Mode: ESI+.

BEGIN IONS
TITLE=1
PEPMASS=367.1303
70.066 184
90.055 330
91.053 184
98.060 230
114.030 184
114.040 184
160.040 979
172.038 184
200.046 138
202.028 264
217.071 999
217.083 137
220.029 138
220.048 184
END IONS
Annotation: Tentative composition C17H23N2O5S+. This ion alone may not settle the call. Retention time: 2.6 min.

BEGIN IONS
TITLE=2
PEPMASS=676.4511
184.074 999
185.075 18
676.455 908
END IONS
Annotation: Tentative composition C35H67NO9P+. Likely class: Glycerophospholipids. Estimated probability 0.51. Retention time: 2.6 min.

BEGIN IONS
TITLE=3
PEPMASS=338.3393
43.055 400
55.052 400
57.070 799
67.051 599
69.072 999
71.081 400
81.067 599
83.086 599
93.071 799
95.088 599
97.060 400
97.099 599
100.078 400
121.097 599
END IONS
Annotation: Tentative composition C22H44NO+. Some main peaks are unassigned, so the spectrum may be mixed. Retention time: 2.5 min.

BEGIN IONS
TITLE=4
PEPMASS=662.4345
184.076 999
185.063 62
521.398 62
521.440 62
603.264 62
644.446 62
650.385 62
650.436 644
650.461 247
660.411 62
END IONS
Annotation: Probably PS O-28:2, C34H64NO9P, as [M+H]+. This scan alone may not settle the call. Estimated probability 0.74. Retention time: 2.6 min.
Peaks:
- 184.076 C12H10NO+
- 521.398 C28H58O6P+

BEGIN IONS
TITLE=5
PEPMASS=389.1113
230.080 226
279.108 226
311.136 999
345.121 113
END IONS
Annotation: Tentatively COC(=O)C(NC(=O)Cc1ccccc1)C1NC(C(=O)O)C(C)(C)S1 (C17H22N2O5S, [M+Na]+). Likely class: Carboxylic acids and derivatives. This scan alone may not settle the call. Estimated probability 0.65. Retention time: 2.5 min.
Structure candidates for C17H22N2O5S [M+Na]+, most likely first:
- COC(=O)C(NC(=O)Cc1ccccc1)C1NC(C(=O)O)C(C)(C)S1 0.65
- not listed 0.35
Peaks:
- 279.108 C15H16N2NaO2+
- 311.136 C16H20N2NaO3+ loss of CH2O2S
- 345.121 C16H22N2NaO3S+ loss of CO2

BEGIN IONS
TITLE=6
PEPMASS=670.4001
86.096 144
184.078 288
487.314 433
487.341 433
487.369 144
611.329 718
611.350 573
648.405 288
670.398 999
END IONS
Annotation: Precursor loses C3H9N to 611.329. By mass alone: 86.096 C5H12N+. Commonly read as 86.096 (leucine or isoleucine immonium), though other structures fit. No confident formula. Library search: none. Retention time: 2.7 min.

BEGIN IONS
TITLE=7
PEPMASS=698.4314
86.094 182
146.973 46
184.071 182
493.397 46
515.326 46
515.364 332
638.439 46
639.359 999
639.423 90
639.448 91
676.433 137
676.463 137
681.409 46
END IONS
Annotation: Likely formula C35H66NO9P ([M+Na]+, ion C35H66NNaO9P+). Estimated probability 0.75. Retention time: 2.6 min.
Peaks:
- 639.359 C32H57NaO9P+ loss of C3H9N
- 681.409 C35H63NaO9P+ loss of NH3

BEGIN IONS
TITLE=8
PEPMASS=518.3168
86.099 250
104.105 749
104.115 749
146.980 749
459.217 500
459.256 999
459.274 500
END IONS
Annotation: Tentative composition C24H50NNaO7P+. This scan alone may not settle the call. Some main peaks are unassigned, so the spectrum may be mixed. Retention time: 2.6 min.

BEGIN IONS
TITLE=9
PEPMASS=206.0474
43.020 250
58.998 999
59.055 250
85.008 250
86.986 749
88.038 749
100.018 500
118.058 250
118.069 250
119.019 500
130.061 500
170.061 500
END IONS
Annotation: Tentative composition C7H12NO4S+. The call may need more than this one scan. Some main peaks are unassigned, so the spectrum may be mixed. Retention time: 2.6 min.

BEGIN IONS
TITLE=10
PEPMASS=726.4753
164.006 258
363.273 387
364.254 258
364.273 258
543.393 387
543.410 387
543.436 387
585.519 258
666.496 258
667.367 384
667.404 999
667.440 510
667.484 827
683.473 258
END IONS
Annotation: Precursor loses C3H9N to 667.404. No confident formula. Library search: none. The spectrum may be mixed. Retention time: 2.6 min.

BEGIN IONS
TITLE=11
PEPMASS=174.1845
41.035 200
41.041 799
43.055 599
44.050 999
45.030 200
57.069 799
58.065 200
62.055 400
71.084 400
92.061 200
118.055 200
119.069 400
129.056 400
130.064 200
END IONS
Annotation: Tentative composition C10H24NO+. Some main peaks are unassigned, so the spectrum may be mixed. Retention time: 2.6 min.

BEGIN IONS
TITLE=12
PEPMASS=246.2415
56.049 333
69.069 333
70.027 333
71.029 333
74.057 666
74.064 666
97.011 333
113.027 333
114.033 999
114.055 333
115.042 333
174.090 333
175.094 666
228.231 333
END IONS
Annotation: Tentative composition C14H32NO2+. The call may need more than this one scan. Retention time: 2.6 min.

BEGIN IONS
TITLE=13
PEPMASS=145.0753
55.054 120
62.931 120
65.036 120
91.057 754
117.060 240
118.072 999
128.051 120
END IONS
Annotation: Tentative composition C9H9N2+. This scan alone may not settle the call. Some main peaks are unassigned, so the spectrum may be mixed. Retention time: 2.7 min.

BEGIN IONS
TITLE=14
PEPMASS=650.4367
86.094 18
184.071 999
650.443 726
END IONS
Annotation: Composition C33H65NO9P+; not identified further. This scan alone may not settle the call. Retention time: 2.6 min.

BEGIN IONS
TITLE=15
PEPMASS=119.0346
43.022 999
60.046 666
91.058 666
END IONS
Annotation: Composition C5H3N4+; not identified further. This scan alone may not settle the call. Some main peaks are unassigned, so the spectrum may be mixed. Retention time: 2.6 min.

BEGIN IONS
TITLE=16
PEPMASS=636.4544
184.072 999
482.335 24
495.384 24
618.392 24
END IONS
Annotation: Probably PC 25:0, C33H66NO8P, as [M+H]+. Estimated probability 0.81. Retention time: 2.6 min.
Peaks:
- 184.072 C5H15NO4P+

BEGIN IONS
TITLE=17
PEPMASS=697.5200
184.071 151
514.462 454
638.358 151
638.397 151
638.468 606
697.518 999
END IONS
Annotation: Probably SM 32:1;O2, C37H75N2O6P, as [M+Na]+. This scan alone may not settle the call. Estimated probability 0.86. Retention time: 2.6 min.

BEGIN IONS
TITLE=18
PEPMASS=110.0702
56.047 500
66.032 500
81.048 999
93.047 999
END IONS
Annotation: Likely formula C5H7N3 ([M+H]+, ion C5H8N3+). Retention time: 2.6 min.

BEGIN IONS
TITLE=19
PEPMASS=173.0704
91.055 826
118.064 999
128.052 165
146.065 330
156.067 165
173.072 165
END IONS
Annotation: Tentative composition C10H9N2O+. This ion alone may not settle the call. Estimated probability 0.63. Retention time: 2.6 min.
Peaks:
- 91.055 C7H7+ loss of C3H2N2O
- 118.064 C8H8N+ loss of C2HNO
- 173.072 C10H9N2O+ (precursor)

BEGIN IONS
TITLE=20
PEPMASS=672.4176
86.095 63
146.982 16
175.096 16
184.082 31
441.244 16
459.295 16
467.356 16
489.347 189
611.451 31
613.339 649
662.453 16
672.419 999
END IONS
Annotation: Tentative composition C33H64NNaO9P+. Retention time: 2.6 min.

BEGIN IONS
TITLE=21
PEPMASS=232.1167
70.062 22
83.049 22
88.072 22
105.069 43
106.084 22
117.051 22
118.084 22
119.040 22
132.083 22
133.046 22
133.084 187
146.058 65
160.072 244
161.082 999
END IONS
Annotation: Tentatively bis-tris, OCCN(CCO)C(CO)(CO)CO (C8H19NO5, [M+Na]+). Likely class: Organonitrogen compounds. This ion alone may not settle the call. Estimated probability 0.67. Retention time: 2.7 min.
Peaks:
- 105.069 C8H9+
- 133.084 C6H13O3+ loss of C2H6NNaO2
- 161.082 C7H13O4+ loss of CH6NNaO

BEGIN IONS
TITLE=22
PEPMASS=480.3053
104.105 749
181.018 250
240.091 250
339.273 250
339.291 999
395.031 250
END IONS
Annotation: Tentative composition C23H47NO7P+. The spectrum may be mixed. Retention time: 2.5 min.

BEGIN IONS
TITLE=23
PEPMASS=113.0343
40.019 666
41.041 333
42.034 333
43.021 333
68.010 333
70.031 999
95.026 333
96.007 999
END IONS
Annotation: Composition C4H5N2O2+; not identified further. This scan alone may not settle the call. Retention time: 2.6 min.

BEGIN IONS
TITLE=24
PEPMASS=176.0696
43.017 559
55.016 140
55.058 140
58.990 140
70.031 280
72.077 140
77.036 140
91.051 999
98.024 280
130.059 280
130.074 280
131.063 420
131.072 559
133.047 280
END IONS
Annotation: Composition C10H10NO2+; not identified further. May be an in-source fragment. Some main peaks are unassigned, so the spectrum may be mixed. Retention time: 2.5 min.

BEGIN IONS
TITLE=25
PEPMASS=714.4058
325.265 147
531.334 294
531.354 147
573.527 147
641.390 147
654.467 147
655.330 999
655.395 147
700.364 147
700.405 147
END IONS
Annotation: Tentative composition C35H66KNO9P+. This ion alone may not settle the call. Retention time: 2.6 min.

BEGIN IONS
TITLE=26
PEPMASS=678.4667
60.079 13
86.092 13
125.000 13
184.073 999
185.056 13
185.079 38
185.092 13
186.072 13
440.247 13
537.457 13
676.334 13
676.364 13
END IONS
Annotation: Probably PC 27:1;O, C35H68NO9P, as [M+H]+. Estimated probability 0.71. Retention time: 2.6 min.
Peaks:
- 184.073 C5H15NO4P+

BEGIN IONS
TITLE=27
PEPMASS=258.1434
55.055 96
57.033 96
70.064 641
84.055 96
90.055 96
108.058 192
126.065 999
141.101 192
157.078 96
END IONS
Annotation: Ranked ion formulas (unconfirmed): C11H20N3O4+ 0.51. Top candidate: [M+H]+ of C11H19N3O4. Assuming C11H20N3O4+: peaks explained: 141.101 C7H13N2O+, 126.065 C5H8N3O+, 90.055 C3H8NO2+, 84.055 C3H6N3+, 70.064 C4H8N+, 57.033 C3H5O+, 55.055 C4H7+. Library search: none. The spectrum may be mixed. Retention time: 2.5 min.

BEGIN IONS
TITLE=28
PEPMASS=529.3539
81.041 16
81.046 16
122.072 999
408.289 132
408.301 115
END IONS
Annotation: Likely formula C30H49N4O2S ([M]+, ion C30H49N4O2S+). Likely class: Diazines. This scan alone may not settle the call. Estimated probability 0.82. Retention time: 2.6 min.
Structure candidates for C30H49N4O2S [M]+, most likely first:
- CCCCCCCCC=CCCCCCCCC(=O)OCCc1sc[n+](Cc2cnc(C)nc2N)c1C (in silico) 0.11
- not listed 0.89
Peaks:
- 122.072 C6H8N3+

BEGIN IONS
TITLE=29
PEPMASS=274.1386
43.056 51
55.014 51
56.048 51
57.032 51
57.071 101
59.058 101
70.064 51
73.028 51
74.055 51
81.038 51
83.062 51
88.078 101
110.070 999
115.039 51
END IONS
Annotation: By mass alone: 115.039 C5H7O3+, 73.028 C3H5O2+, 70.064 C4H8N+, 57.071 C4H9+, 56.048 C3H6N+, 43.056 C3H7+. Ranked ion formulas (unconfirmed): C11H20N3O5+ 0.30. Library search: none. The spectrum may be mixed. Retention time: 2.6 min.

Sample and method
Organism: Homo sapiens
MS platform: ABI Sciex 6600 TripleTOF
Study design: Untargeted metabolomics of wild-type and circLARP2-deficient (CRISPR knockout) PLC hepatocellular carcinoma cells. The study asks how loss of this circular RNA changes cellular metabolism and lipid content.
This injection: material: Cultured cells; strain: PLC/PRF/5 (PLC) hepatocellular carcinoma cell line; genotype: wild type; chromatography: HILIC; ACQUITY UPLC BEH Amide (100 x 2.1mm,1.7um)
Project: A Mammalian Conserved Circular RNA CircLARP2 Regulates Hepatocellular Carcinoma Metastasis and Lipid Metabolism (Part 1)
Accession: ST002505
